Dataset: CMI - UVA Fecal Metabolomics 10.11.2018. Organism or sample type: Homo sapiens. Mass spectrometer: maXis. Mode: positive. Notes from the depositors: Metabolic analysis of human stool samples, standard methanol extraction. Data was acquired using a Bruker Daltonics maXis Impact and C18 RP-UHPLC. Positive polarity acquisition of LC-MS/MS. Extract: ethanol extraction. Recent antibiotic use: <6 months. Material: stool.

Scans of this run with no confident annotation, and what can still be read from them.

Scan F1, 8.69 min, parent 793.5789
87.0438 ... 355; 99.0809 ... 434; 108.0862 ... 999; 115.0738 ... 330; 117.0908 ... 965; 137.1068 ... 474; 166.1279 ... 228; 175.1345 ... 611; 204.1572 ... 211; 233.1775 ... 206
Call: Small ions: 99.0809 C6H11O+, 87.0438 C4H7O2+. Formula: undetermined. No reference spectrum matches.

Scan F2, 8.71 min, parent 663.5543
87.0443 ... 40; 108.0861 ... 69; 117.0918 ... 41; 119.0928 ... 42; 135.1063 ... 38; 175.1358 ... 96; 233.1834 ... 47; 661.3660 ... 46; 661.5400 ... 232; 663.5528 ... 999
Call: Small ions: 117.0918 C6H13O2+, 87.0443 C4H7O2+. Formula: undetermined. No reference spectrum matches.

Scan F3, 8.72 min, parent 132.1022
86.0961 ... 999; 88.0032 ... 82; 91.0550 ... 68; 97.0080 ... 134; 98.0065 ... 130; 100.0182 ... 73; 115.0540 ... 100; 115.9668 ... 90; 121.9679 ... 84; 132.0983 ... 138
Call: Likely formula C6H13NO2 ([M+H]+, ion C6H14NO2+). Class: Carboxylic acids and derivatives. This scan alone may not settle the call.
Chance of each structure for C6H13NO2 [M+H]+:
  Leucine, CC(C)CC(N)C(=O)O: 0.12
  Isoleucine, CCC(C)C(N)C(=O)O: 0.06
  Norleucine, CCCCC(N)C(=O)O: 0.04
  none of these: 0.78
Peak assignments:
  86.0961 C5H12N+ loss of CH2O2

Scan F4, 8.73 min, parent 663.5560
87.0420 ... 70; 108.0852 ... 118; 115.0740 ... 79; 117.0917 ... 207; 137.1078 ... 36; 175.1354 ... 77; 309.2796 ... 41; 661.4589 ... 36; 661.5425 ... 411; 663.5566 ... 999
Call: Small ions: 137.1078 C8H13N2+, 117.0917 C6H13O2+. Formula: undetermined. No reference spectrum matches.

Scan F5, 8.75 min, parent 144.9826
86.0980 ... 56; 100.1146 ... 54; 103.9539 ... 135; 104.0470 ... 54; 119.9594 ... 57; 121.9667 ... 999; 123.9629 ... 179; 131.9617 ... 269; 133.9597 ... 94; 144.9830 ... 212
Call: Reads as inorganic or metal-containing ion.

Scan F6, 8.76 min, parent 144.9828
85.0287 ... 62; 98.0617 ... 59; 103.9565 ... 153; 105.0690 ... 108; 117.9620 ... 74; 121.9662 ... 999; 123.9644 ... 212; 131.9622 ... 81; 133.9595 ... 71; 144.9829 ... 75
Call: Reads as inorganic or metal-containing ion.

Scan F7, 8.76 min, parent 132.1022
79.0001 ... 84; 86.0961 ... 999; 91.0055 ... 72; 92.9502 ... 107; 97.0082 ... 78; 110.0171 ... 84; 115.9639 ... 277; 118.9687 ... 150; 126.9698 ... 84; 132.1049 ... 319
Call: Likely formula C6H13NO2 ([M+H]+, ion C6H14NO2+). This scan alone may not settle the call.
Chance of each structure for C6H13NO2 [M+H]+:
  Leucine, CC(C)CC(N)C(=O)O: 0.12
  Isoleucine, CCC(C)C(N)C(=O)O: 0.06
  Norleucine, CCCCC(N)C(=O)O: 0.04
  none of these: 0.78
Peak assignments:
  86.0961 C5H12N+ loss of CH2O2

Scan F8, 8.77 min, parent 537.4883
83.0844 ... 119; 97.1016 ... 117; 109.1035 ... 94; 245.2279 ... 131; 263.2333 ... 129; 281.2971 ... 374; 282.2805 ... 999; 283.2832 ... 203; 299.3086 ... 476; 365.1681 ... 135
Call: Tentative composition C34H65O4+. This scan alone may not settle the call. Much of the strong signal is not assigned to this ion.
